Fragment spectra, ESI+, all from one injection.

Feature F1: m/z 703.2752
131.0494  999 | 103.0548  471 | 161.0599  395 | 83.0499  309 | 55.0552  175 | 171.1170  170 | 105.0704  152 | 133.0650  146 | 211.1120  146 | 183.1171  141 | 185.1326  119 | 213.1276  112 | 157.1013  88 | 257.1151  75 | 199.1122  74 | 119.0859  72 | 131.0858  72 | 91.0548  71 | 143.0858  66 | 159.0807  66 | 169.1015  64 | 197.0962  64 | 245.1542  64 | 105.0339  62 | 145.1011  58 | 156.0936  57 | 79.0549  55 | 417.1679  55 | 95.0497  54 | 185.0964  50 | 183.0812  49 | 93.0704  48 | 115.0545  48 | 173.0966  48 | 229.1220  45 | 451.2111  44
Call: Tentative formulas, best first: C39H43O12+ (91% of fragment height). If right, neutral C39H42O12, [M+H]+. Assuming C39H43O12+: assigned ions: 245.1542 C16H21O2+, 229.1220 C15H17O2+, 213.1276 C15H17O+, 211.1120 C15H15O+, 199.1122 C14H15O+, 197.0962 C14H13O+, 185.1326 C14H17+, 185.0964 C13H13O+, 183.1171 C14H15+, 183.0812 C13H11O+, 173.0966 C12H13O+, 171.1170 C13H15+, 169.1015 C13H13+, 161.0599 C10H9O2+, 159.0807 C11H11O+, 157.1013 C12H13+, 145.1011 C11H13+, 143.0858 C11H11+, 133.0650 C9H9O+, 131.0858 C10H11+, 131.0494 C9H7O+, 119.0859 C9H11+, 115.0545 C9H7+, 105.0704 C8H9+, 105.0339 C7H5O+, 103.0548 C8H7+, 95.0497 C6H7O+, 93.0704 C7H9+, 91.0548 C7H7+, 83.0499 C5H7O+, 79.0549 C6H7+, 55.0552 C4H7+. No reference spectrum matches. Collision energy 27.5.

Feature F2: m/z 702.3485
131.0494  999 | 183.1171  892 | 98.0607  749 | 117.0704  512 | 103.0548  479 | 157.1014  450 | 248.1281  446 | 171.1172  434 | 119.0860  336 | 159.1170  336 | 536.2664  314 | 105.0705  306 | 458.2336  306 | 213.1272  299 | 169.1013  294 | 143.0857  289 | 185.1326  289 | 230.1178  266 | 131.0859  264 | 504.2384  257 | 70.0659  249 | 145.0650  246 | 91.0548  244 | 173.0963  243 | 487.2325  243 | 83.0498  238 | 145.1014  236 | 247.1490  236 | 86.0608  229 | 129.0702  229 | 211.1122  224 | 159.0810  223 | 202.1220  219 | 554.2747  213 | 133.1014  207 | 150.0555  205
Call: Ion formula probably C37H52NO12+. Estimated probability 0.80. Collision energy 27.5.
Peak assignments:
- 554.2747 C31H40NO8+ (C6H12O4 lost)
- 536.2664 C31H38NO7+ (C6H14O5 lost)
- 504.2384 C27H36O9+•
- 487.2325 C27H35O8+
- 248.1281 C14H18NO3+
- 247.1490 C19H19+
- 230.1178 C14H16NO2+
- 213.1272 C15H17O+
- 211.1122 C15H15O+
- 185.1326 C14H17+
- 183.1171 C14H15+
- 173.0963 C12H13O+
- 171.1172 C13H15+
- 169.1013 C13H13+
- 159.1170 C12H15+
- 159.0810 C11H11O+
- 157.1014 C12H13+
- 150.0555 C8H8NO2+
- 145.1014 C11H13+
- 145.0650 C10H9O+
- 143.0857 C11H11+
- 133.1014 C10H13+
- 131.0859 C10H11+
- 131.0494 C9H7O+
- 129.0702 C10H9+
- 119.0860 C9H11+
- 117.0704 C9H9+
- 105.0705 C8H9+
- 103.0548 C8H7+
- 98.0607 C5H8NO+
- 91.0548 C7H7+
- 86.0608 C4H8NO+
- 83.0498 C5H7O+
- 70.0659 C4H8N+

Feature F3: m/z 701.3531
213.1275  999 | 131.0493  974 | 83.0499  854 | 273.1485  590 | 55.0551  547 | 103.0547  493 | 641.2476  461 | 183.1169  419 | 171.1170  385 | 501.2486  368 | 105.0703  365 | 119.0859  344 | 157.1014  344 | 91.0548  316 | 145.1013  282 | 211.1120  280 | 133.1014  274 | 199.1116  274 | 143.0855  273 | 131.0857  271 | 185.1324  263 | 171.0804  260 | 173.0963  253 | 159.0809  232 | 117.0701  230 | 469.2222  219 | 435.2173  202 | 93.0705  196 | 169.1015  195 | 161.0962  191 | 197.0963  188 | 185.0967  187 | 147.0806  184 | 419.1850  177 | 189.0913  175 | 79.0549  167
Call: Ion formula probably C38H53O12+. Estimated probability 0.81. Collision energy 27.5.
Peak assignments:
- 501.2486 C28H37O8+
- 469.2222 C27H33O7+
- 435.2173 C27H31O5+
- 273.1485 C17H21O3+
- 213.1275 C15H17O+
- 211.1120 C15H15O+
- 199.1116 C14H15O+
- 197.0963 C14H13O+
- 189.0913 C12H13O2+
- 185.1324 C14H17+
- 185.0967 C13H13O+
- 183.1169 C14H15+
- 173.0963 C12H13O+
- 171.1170 C13H15+
- 171.0804 C12H11O+
- 169.1015 C13H13+
- 161.0962 C11H13O+
- 159.0809 C11H11O+
- 157.1014 C12H13+
- 147.0806 C10H11O+
- 145.1013 C11H13+
- 143.0855 C11H11+
- 133.1014 C10H13+
- 131.0857 C10H11+
- 131.0493 C9H7O+
- 119.0859 C9H11+
- 117.0701 C9H9+
- 105.0703 C8H9+
- 103.0547 C8H7+
- 93.0705 C7H9+
- 91.0548 C7H7+
- 83.0499 C5H7O+
- 79.0549 C6H7+
- 55.0551 C4H7+

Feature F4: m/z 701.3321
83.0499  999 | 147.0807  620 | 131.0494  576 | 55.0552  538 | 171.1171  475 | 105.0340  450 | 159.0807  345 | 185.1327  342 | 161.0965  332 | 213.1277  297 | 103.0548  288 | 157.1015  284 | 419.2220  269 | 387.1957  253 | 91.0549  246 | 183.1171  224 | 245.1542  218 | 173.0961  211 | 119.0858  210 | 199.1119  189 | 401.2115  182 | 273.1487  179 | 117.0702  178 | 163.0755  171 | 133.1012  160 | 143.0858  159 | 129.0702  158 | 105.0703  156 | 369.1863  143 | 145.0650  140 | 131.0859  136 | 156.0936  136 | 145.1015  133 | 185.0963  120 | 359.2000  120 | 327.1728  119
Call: Tentative formulas, best first: C41H49O10+ (94% of fragment height). If right, neutral C41H48O10, [M+H]+. Assuming C41H49O10+: assigned ions: 419.2220 C27H31O4+, 401.2115 C27H29O3+, 387.1957 C26H27O3+, 369.1863 C26H25O2+, 273.1487 C17H21O3+, 245.1542 C16H21O2+, 213.1277 C15H17O+, 199.1119 C14H15O+, 185.1327 C14H17+, 185.0963 C13H13O+, 183.1171 C14H15+, 173.0961 C12H13O+, 171.1171 C13H15+, 163.0755 C10H11O2+, 161.0965 C11H13O+, 159.0807 C11H11O+, 157.1015 C12H13+, 147.0807 C10H11O+, 145.1015 C11H13+, 145.0650 C10H9O+, 143.0858 C11H11+, 133.1012 C10H13+, 131.0859 C10H11+, 131.0494 C9H7O+, 129.0702 C10H9+, 119.0858 C9H11+, 117.0702 C9H9+, 105.0703 C8H9+, 105.0340 C7H5O+, 103.0548 C8H7+, 91.0549 C7H7+, 83.0499 C5H7O+, 55.0552 C4H7+. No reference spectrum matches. Collision energy 27.5.

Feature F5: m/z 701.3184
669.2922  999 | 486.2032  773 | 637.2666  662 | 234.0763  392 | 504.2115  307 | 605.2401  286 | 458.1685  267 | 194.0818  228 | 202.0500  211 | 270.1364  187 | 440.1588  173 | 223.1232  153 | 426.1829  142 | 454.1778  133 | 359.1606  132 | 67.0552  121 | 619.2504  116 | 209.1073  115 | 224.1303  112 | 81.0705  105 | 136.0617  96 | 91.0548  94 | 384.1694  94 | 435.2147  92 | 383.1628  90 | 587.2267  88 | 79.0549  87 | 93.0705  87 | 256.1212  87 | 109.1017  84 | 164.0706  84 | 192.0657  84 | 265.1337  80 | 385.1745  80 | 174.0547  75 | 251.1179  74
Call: Ion formula probably C38H45N4O9+. Class: Tetrapyrroles and derivatives. Estimated probability 0.63. Collision energy 27.5.
Peak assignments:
- 669.2922 C37H41N4O8+ (CH4O lost)
- 637.2666 C36H37N4O7+ (C2H8O2 lost)
- 605.2401 C35H33N4O6+ (C3H12O3 lost)
- 486.2032 C28H28N3O5+
- 458.1685 C23H26N2O8+•
- 454.1778 C27H24N3O4+
- 440.1588 C23H24N2O7+•
- 435.2147 C22H31N2O7+
- 426.1829 C26H24N3O3+
- 359.1606 C19H23N2O5+
- 270.1364 C16H18N2O2+•
- 265.1337 C17H17N2O+
- 251.1179 C16H15N2O+
- 234.0763 C12H12NO4+
- 223.1232 C15H15N2+
- 209.1073 C14H13N2+
- 202.0500 C11H8NO3+
- 194.0818 C10H12NO3+
- 192.0657 C10H10NO3+
- 174.0547 C10H8NO2+
- 164.0706 C9H10NO2+
- 136.0617 C4H10NO4+
- 109.1017 C8H13+
- 93.0705 C7H9+
- 91.0548 C7H7+
- 81.0705 C6H9+
- 79.0549 C6H7+
- 67.0552 C5H7+
Ranked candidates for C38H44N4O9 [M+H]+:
- 0.06 COC(=O)CCc1c(CC(=O)OC)c2cc3nc(cc4nc(cc5[nH]c(cc1[nH]2)c(CCC(=O)OC)c5CC(=O)OC)C(O)C4(C)C)C(C)=C3C
- 0.05 COC(=O)CCC1=C(CC(=O)OC)c2cc3[nH]c(cc4nc(cc5[nH]c(cc1n2)c(CCC(=O)OC)c5CC(=O)OC)C(C)(C)C4O)c(C)c3C
- 0.05 COC(=O)CCc1c(CC(=O)OC)c2cc3nc(cc4nc(cc5[nH]c(cc1[nH]2)c(CCC(=O)OC)c5CC(=O)OC)C(C)(C)C4O)C(C)=C3C
- 0.04 COC(=O)CCC1=C(CC(=O)OC)c2cc3[nH]c(cc4nc(cc5[nH]c(cc1n2)c(CCC(=O)OC)c5CC(=O)OC)C(O)C4(C)C)c(C)c3C
- 0.04 COC(=O)CCc1c(C)c2cc3nc(cc4nc(cc5[nH]c(cc1[nH]2)c(CCC(=O)OC)c5C)C(C)(CC(=O)OC)C4=O)C(C)(CC(=O)OC)C3
- 0.76 not listed

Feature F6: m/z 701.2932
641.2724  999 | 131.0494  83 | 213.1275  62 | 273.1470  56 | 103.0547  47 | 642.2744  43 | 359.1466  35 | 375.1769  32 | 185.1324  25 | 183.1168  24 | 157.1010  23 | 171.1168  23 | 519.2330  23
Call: Precursor loses C2H4O2 to 641.2724. Tentative formulas, best first: C42H39F2N4O4+ (92% of fragment height). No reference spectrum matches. Collision energy 27.5.

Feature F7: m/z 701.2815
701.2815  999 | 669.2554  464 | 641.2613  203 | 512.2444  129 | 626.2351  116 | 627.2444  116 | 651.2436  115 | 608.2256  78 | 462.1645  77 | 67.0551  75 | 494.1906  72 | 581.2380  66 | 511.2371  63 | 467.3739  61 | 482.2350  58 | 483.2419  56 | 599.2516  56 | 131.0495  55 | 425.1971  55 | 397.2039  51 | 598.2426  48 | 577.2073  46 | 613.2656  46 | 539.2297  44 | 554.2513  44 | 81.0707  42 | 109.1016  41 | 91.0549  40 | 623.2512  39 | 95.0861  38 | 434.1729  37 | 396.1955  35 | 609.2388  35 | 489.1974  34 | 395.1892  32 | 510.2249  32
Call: C37H41N4O10+; most likely C37H40N4O10 as [M+H]+. No structure assigned. Estimated probability 0.76. Collision energy 27.5.
Peak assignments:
- 701.2815 C37H41N4O10+ precursor
- 669.2554 C36H37N4O9+ (CH4O lost)
- 641.2613 C35H37N4O8+ (C2H4O2 lost)
- 623.2512 C35H35N4O7+ (C2H6O3 lost)
- 613.2656 C34H37N4O7+ (C3H4O3 lost)
- 608.2256 C31H34N3O10+ (C6H7N lost)
- 599.2516 C33H35N4O7+ (C4H6O3 lost)
- 598.2426 C30H36N3O10+ (C7H5N lost)
- 577.2073 C32H33O10+ (C5H8N4 lost)
- 554.2513 C29H36N3O8+ (C8H5NO2 lost)
- 512.2444 C32H34NO5+ (C5H7N3O5 lost)
- 510.2249 C27H32N3O7+ (C10H9NO3 lost)
- 489.1974 C35H25N2O+
- 482.2350 C31H32NO4+
- 462.1645 C22H26N2O9+•
- 434.1729 C24H24N3O5+
- 397.2039 C25H25N4O+
- 131.0495 C9H7O+
- 109.1016 C8H13+
- 95.0861 C7H11+
- 91.0549 C7H7+
- 81.0707 C6H9+
- 67.0551 C5H7+

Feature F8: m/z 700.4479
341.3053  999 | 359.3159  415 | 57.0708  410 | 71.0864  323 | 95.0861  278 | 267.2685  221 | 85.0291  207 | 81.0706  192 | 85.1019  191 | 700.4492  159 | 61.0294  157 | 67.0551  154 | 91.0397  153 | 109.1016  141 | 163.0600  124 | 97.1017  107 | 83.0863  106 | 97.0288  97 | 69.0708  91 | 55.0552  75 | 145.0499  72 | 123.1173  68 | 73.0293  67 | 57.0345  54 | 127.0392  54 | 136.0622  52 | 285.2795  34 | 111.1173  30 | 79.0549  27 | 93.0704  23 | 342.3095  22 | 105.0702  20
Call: Ion formula probably C33H66NO14+. Collision energy 27.5.
Peak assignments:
- 700.4492 C33H66NO14+ precursor
- 359.3159 C21H43O4+
- 341.3053 C21H41O3+
- 267.2685 C18H35O+
- 163.0600 C6H11O5+
- 145.0499 C6H9O4+
- 127.0392 C6H7O3+
- 123.1173 C9H15+
- 109.1016 C8H13+
- 97.1017 C7H13+
- 97.0288 C5H5O2+
- 95.0861 C7H11+
- 91.0397 C3H7O3+
- 85.1019 C6H13+
- 85.0291 C4H5O2+
- 83.0863 C6H11+
- 81.0706 C6H9+
- 73.0293 C3H5O2+
- 71.0864 C5H11+
- 69.0708 C5H9+
- 67.0551 C5H7+
- 61.0294 C2H5O2+
- 57.0708 C4H9+
- 57.0345 C3H5O+
- 55.0552 C4H7+

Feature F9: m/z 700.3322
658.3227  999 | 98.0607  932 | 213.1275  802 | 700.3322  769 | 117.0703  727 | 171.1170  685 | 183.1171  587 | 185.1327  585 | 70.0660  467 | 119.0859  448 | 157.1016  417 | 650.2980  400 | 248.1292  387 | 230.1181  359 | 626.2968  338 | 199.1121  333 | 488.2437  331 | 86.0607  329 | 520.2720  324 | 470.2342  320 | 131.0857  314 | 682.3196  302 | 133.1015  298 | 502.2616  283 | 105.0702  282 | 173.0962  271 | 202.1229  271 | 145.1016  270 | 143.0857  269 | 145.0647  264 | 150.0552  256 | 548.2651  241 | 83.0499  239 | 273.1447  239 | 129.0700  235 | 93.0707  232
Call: Ion formula probably C37H50NO12+. Estimated probability 0.69. Collision energy 27.5.
Peak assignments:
- 700.3322 C37H50NO12+ precursor
- 658.3227 C35H48NO11+ (C2H2O lost)
- 650.2980 C36H44NO10+ (CH6O2 lost)
- 626.2968 C34H44NO10+ (C3H6O2 lost)
- 548.2651 C32H38NO7+ (C5H12O5 lost)
- 520.2720 C31H38NO6+ (C6H12O6 lost)
- 502.2616 C31H36NO5+ (C6H14O7 lost)
- 488.2437 C30H34NO5+
- 248.1292 C14H18NO3+
- 230.1181 C14H16NO2+
- 213.1275 C15H17O+
- 202.1229 C13H16NO+
- 199.1121 C14H15O+
- 185.1327 C14H17+
- 183.1171 C14H15+
- 173.0962 C12H13O+
- 171.1170 C13H15+
- 157.1016 C12H13+
- 150.0552 C8H8NO2+
- 145.1016 C11H13+
- 145.0647 C10H9O+
- 143.0857 C11H11+
- 133.1015 C10H13+
- 131.0857 C10H11+
- 129.0700 C10H9+
- 119.0859 C9H11+
- 117.0703 C9H9+
- 105.0702 C8H9+
- 98.0607 C5H8NO+
- 93.0707 C7H9+
- 86.0607 C4H8NO+
- 83.0499 C5H7O+
- 70.0660 C4H8N+

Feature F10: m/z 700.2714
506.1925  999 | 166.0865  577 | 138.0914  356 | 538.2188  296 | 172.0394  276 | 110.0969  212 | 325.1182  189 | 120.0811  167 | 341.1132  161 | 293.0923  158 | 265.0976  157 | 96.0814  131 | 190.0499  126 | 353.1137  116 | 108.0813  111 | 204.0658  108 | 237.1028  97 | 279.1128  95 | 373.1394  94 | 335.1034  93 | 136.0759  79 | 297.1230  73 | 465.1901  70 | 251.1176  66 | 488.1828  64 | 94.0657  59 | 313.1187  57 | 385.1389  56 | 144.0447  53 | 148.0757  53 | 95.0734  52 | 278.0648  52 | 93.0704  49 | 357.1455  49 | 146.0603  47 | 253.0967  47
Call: Ion formula probably C34H42N3O13+. Estimated probability 0.67. Collision energy 27.5.
Peak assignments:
- 538.2188 C28H32N3O8+ (C6H10O5 lost)
- 506.1925 C27H28N3O7+ (C7H14O6 lost)
- 488.1828 C27H26N3O6+
- 373.1394 C19H21N2O6+
- 357.1455 C19H21N2O5+
- 353.1137 C19H17N2O5+
- 341.1132 C18H17N2O5+
- 335.1034 C19H15N2O4+
- 325.1182 C18H17N2O4+
- 313.1187 C17H17N2O4+
- 293.0923 C17H13N2O3+
- 279.1128 C17H15N2O2+
- 265.0976 C16H13N2O2+
- 251.1176 C16H15N2O+
- 237.1028 C15H13N2O+
- 204.0658 C11H10NO3+
- 190.0499 C10H8NO3+
- 172.0394 C10H6NO2+
- 166.0865 C9H12NO2+
- 148.0757 C9H10NO+
- 146.0603 C9H8NO+
- 144.0447 C9H6NO+
- 138.0914 C8H12NO+
- 136.0759 C8H10NO+
- 120.0811 C8H10N+
- 110.0969 C7H12N+
- 108.0813 C7H10N+
- 96.0814 C6H10N+
- 94.0657 C6H8N+
- 93.0704 C7H9+

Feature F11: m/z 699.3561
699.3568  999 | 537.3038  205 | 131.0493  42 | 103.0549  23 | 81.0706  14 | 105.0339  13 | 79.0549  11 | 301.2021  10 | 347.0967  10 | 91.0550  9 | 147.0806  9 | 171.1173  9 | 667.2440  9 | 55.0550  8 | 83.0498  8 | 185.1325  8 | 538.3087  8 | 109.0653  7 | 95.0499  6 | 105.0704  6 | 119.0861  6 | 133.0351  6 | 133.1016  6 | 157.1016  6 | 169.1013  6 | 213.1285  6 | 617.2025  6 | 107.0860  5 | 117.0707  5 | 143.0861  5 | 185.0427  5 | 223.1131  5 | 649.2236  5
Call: Ion formula probably C33H56NaO14+. Estimated probability 0.58. Collision energy 27.5.
Peak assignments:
- 699.3568 C33H56NaO14+ precursor
- 537.3038 C27H46NaO9+ (C6H10O5 lost)
- 347.0967 C12H20NaO10+
- 301.2021 C16H29O5+
- 171.1173 C13H15+
- 147.0806 C10H11O+
- 131.0493 C9H7O+
- 105.0339 C7H5O+
- 103.0549 C8H7+
- 91.0550 C7H7+
- 81.0706 C6H9+
- 79.0549 C6H7+

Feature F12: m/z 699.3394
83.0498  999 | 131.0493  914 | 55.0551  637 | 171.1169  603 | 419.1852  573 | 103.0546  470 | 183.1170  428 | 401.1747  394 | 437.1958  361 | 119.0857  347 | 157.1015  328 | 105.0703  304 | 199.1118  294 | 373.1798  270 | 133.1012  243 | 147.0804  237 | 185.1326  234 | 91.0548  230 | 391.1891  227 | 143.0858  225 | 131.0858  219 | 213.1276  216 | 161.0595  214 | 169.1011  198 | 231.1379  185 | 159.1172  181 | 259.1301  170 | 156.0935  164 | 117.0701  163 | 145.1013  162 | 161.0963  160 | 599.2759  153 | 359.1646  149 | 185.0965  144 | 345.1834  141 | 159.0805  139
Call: By mass alone: 171.1169 C13H15+, 169.1011 C13H13+, 159.1172 C12H15+, 159.0805 C11H11O+, 157.1015 C12H13+, 147.0804 C10H11O+, 145.1013 C11H13+, 143.0858 C11H11+, 133.1012 C10H13+, 131.0858 C10H11+, 119.0857 C9H11+, 117.0701 C9H9+, 105.0703 C8H9+, 103.0546 C8H7+, 91.0548 C7H7+, 83.0498 C5H7O+. Formula: undetermined. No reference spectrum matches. Collision energy 27.5.

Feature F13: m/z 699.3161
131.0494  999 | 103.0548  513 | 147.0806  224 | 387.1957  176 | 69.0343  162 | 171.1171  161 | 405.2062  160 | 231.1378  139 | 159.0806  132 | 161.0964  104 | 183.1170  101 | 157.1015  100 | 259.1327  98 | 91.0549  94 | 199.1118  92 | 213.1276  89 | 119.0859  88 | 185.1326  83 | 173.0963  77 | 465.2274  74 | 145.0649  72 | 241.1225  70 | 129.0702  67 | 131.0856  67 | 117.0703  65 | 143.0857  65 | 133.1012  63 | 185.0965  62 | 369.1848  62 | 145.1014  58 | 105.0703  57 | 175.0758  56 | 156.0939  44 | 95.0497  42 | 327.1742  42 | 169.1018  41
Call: Tentative formulas, best first: C41H47O10+ (86% of fragment height). If right, neutral C41H46O10, [M+H]+. Assuming C41H47O10+: assigned ions: 465.2274 C28H33O6+, 405.2062 C26H29O4+, 387.1957 C26H27O3+, 369.1848 C26H25O2+, 327.1742 C24H23O+, 259.1327 C16H19O3+, 241.1225 C16H17O2+, 231.1378 C15H19O2+, 213.1276 C15H17O+, 199.1118 C14H15O+, 185.1326 C14H17+, 185.0965 C13H13O+, 183.1170 C14H15+, 175.0758 C11H11O2+, 173.0963 C12H13O+, 171.1171 C13H15+, 169.1018 C13H13+, 161.0964 C11H13O+, 159.0806 C11H11O+, 157.1015 C12H13+, 147.0806 C10H11O+, 145.1014 C11H13+, 145.0649 C10H9O+, 143.0857 C11H11+, 133.1012 C10H13+, 131.0856 C10H11+, 131.0494 C9H7O+, 129.0702 C10H9+, 119.0859 C9H11+, 117.0703 C9H9+, 105.0703 C8H9+, 103.0548 C8H7+, 95.0497 C6H7O+, 91.0549 C7H7+, 69.0343 C4H5O+. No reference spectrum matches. Collision energy 27.5.

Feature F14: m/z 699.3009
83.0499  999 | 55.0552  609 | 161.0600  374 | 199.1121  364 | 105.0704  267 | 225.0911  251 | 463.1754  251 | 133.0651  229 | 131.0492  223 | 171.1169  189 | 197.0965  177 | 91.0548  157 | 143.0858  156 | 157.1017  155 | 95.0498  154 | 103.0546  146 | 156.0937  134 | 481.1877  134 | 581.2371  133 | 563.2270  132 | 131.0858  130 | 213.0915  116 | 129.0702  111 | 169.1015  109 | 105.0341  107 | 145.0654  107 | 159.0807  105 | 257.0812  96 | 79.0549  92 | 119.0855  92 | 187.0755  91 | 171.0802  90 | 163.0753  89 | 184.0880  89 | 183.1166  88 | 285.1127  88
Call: Ion formula probably C37H47O13+. Estimated probability 0.58. Collision energy 27.5.
Peak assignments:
- 481.1877 C27H29O8+
- 463.1754 C27H27O7+
- 285.1127 C17H17O4+
- 257.0812 C15H13O4+
- 225.0911 C15H13O2+
- 213.0915 C14H13O2+
- 199.1121 C14H15O+
- 197.0965 C14H13O+
- 187.0755 C12H11O2+
- 183.1166 C14H15+
- 171.1169 C13H15+
- 171.0802 C12H11O+
- 169.1015 C13H13+
- 163.0753 C10H11O2+
- 161.0600 C10H9O2+
- 159.0807 C11H11O+
- 157.1017 C12H13+
- 156.0937 C12H12+•
- 145.0654 C10H9O+
- 143.0858 C11H11+
- 133.0651 C9H9O+
- 131.0858 C10H11+
- 131.0492 C9H7O+
- 129.0702 C10H9+
- 119.0855 C9H11+
- 105.0704 C8H9+
- 105.0341 C7H5O+
- 103.0546 C8H7+
- 95.0498 C6H7O+
- 91.0548 C7H7+
- 83.0499 C5H7O+
- 79.0549 C6H7+
- 55.0552 C4H7+

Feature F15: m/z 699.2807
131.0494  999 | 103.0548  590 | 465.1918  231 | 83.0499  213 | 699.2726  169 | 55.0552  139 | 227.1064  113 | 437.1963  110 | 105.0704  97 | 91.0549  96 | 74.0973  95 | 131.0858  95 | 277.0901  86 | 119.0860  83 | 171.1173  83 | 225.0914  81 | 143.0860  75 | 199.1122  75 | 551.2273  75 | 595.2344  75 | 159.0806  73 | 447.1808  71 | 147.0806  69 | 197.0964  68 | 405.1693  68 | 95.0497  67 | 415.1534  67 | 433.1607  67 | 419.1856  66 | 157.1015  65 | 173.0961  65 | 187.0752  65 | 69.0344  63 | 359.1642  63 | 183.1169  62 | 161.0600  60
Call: Ion formula probably C40H43O11+. Estimated probability 0.58. Collision energy 27.5.
Peak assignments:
- 595.2344 C36H35O8+ (C4H8O3 lost)
- 551.2273 C31H35O9+ (C9H8O2 lost)
- 465.1918 C27H29O7+
- 447.1808 C27H27O6+
- 437.1963 C26H29O6+
- 419.1856 C26H27O5+
- 359.1642 C24H23O3+
- 227.1064 C15H15O2+
- 225.0914 C15H13O2+
- 199.1122 C14H15O+
- 197.0964 C14H13O+
- 187.0752 C12H11O2+
- 183.1169 C14H15+
- 173.0961 C12H13O+
- 171.1173 C13H15+
- 161.0600 C10H9O2+
- 159.0806 C11H11O+
- 157.1015 C12H13+
- 147.0806 C10H11O+
- 143.0860 C11H11+
- 131.0858 C10H11+
- 131.0494 C9H7O+
- 119.0860 C9H11+
- 105.0704 C8H9+
- 103.0548 C8H7+
- 95.0497 C6H7O+
- 91.0549 C7H7+
- 83.0499 C5H7O+
- 69.0344 C4H5O+
- 55.0552 C4H7+

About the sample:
Source given for the study: Melia azedarach
Mass spectrometer: Q Exactive
Study: Reference metabolome of Melia azedarach, several tissues, redundant spectra removed
